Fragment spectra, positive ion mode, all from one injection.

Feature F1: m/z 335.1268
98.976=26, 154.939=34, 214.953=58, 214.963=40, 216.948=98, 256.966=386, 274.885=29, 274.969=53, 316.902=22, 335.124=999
Ion formula probably C19H20NaO4+. This ion alone may not settle the call. Retention 1093 s.

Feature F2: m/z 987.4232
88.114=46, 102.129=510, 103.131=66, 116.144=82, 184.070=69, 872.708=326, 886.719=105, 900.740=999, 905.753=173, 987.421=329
Low-mass fragments fit 116.144 C7H18N+, 102.129 C6H16N+. Retention 629 s.

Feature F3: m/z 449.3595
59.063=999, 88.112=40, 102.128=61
Ion formula C26H50NaO4+; adduct and structure open. This ion alone may not settle the call. Retention 743 s.

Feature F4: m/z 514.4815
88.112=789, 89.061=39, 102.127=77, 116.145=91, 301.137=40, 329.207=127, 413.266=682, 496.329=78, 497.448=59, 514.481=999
Low-mass fragments fit 102.127 C6H16N+, 88.112 C5H14N+. Retention 745 s.

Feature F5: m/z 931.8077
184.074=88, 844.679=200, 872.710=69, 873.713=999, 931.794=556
Ion formula C57H107N2O7+; adduct and structure open. This ion alone may not settle the call. Some main peaks are unassigned, so the spectrum may be mixed. Retention 575 s.

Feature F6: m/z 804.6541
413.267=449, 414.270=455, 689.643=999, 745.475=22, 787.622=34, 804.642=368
Ion formula probably C45H91NO8P+. Retention 713 s.

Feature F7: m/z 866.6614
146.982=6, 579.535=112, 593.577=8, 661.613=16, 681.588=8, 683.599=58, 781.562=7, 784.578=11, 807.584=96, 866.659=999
Likely the lipid PC 40:1 (C48H94NO8P, [M+Na]+). Retention 674 s.
Annotated peaks: 866.659 = precursor; 807.584 = C45H85NaO8P+ (loss of C3H9N); 784.578 = C42H84NNaO8P+ (loss of C6H10); 146.982 = C2H5NaO4P+

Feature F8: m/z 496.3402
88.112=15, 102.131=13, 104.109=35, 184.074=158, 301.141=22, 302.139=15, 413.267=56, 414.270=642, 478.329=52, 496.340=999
Ion formula C24H51NO7P+; adduct and structure open. Retention 943 s.

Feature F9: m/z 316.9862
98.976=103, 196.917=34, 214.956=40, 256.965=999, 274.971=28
Reads as inorganic or metal-containing ion. Retention 1115 s.

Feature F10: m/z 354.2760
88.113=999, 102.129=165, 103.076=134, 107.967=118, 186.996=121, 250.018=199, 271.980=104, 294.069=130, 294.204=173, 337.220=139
Low-mass fragments fit 103.076 C5H11O2+. Retention 1056 s.

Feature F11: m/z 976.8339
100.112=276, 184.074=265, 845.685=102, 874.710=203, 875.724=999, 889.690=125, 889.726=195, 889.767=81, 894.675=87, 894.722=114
Ion formula probably C63H110NO6+. A better scan would help confirm this. Retention 592 s.

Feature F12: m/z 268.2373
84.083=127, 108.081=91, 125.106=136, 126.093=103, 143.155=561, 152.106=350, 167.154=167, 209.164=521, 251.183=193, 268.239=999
Tentative formulas, best first: C15H30N3O+ (score 0.35, explains 55%). Neutral losses: C3H9N to 209.164. Low-mass fragments fit 143.155 C8H19N2+, 108.081 C7H10N+. Retention 1035 s.

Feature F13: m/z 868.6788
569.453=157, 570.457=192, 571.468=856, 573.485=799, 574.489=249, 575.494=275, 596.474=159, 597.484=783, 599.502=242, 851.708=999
Ion formula probably C50H95NO8P+. The call may need more than this one scan. Retention 577 s.
Annotated peaks: 599.502 = C39H67O4+; 597.484 = C32H70O7P+; 573.485 = C37H65O4+; 569.453 = C30H66O7P+

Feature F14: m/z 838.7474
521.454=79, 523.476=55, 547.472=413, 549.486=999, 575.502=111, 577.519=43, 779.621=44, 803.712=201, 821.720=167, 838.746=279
Ion C51H100NO7+, likely [M+NH4]+ of C51H96O7; structure open. Retention 541 s.
Annotated peaks: 838.746 = precursor; 821.720 = C51H97O7+ (loss of NH3); 803.712 = C51H95O6+ (loss of H2O + NH3); 577.519 = C37H69O4+; 549.486 = C35H65O4+; 521.454 = C33H61O4+

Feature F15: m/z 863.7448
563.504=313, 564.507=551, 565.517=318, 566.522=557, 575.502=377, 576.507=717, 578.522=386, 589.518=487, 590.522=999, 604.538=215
Ion formula probably C55H100NaO5+. Retention 630 s.

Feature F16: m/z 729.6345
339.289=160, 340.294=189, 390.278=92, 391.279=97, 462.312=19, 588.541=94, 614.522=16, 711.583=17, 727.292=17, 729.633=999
Ion formula C45H86NaO5+; adduct and structure open. This ion alone may not settle the call. Retention 579 s.

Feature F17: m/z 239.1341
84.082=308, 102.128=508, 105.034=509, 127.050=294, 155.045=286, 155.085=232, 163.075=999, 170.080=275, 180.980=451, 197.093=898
Low-mass fragments fit 84.082 C5H10N+. Often a marker: 84.082 (lysine or pipecolate immonium); isomers are possible. Retention 739 s.

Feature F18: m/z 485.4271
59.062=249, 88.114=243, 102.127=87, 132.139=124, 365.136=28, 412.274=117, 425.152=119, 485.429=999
Low-mass fragments fit 132.139 C7H18NO+, 102.127 C6H16N+. Retention 891 s.

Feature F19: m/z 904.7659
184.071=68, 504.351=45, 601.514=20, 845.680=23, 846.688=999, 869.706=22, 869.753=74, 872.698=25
Ion formula probably C55H102NO8+. A better scan would help confirm this. Retention 542 s.
Annotated peaks: 846.688 = C51H92NO8+ (loss of C4H10); 504.351 = C26H50NO8+

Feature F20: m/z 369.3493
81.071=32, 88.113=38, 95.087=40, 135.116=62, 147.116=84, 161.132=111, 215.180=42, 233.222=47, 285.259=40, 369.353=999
Ion formula C27H45+; adduct and structure open. Retention 688 s.

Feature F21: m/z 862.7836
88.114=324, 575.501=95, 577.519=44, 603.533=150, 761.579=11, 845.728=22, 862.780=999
Ion formula C54H104NO6+; adduct and structure open. Retention 590 s.

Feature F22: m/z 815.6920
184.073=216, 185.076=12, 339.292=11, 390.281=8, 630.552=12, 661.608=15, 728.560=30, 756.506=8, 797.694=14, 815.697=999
A weak lead: SM 42:2;O2, C47H93N2O6P, [M+H]+. The selected precursor is its M+2 isotope peak. Retention 883 s.

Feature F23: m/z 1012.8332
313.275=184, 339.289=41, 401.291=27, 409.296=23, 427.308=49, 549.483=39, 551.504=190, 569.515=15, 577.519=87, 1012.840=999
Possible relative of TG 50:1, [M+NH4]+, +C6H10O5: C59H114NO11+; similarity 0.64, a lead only. Retention 575 s.

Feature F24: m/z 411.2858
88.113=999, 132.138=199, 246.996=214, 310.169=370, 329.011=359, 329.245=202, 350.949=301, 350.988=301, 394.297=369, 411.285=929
Low-mass fragments fit 132.138 C7H18NO+. Retention 1028 s.

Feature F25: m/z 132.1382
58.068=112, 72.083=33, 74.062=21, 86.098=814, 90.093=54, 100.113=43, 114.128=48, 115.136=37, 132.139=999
Ion formula probably C7H18NO+. The call may need more than this one scan. Retention 1069 s.

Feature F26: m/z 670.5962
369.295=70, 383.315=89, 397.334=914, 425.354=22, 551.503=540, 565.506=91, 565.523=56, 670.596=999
Ion formula C40H80NO6+; adduct and structure open. Retention 540 s.

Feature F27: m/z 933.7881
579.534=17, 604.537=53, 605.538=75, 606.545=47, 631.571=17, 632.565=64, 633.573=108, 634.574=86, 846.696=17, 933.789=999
Ion formula probably C61H105O6+. Retention 644 s.

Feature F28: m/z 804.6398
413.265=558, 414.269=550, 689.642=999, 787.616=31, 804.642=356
Ion formula probably C45H91NO8P+. Retention 749 s.
Annotated peaks: 804.642 = precursor; 413.265 = C19H42O7P+

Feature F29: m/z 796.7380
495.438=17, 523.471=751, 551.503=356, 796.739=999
Ion formula probably C49H98NO6+. Retention 620 s.
Annotated peaks: 796.739 = precursor; 551.503 = C35H67O4+; 523.471 = C33H63O4+

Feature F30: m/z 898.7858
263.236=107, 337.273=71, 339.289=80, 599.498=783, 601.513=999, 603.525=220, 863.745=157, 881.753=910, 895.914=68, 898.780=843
Ion formula C57H104NO6+; adduct and structure open. Retention 613 s.

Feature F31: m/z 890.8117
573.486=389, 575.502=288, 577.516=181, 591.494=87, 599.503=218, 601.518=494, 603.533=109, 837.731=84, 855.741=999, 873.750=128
Ion formula probably C56H108NO6+. Some main peaks are unassigned, so the spectrum may be mixed. Retention 555 s.

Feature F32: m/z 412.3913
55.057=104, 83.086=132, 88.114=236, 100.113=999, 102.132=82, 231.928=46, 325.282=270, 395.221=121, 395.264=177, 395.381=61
Low-mass fragments fit 100.113 C6H14N+, 83.086 C6H11+. Retention 1101 s.

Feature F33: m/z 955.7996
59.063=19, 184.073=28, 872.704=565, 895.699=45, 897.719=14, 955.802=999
Ion formula probably C59H107N2O7+. This ion alone may not settle the call. Retention 565 s.

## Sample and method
This injection: run type: pooled QC
Project: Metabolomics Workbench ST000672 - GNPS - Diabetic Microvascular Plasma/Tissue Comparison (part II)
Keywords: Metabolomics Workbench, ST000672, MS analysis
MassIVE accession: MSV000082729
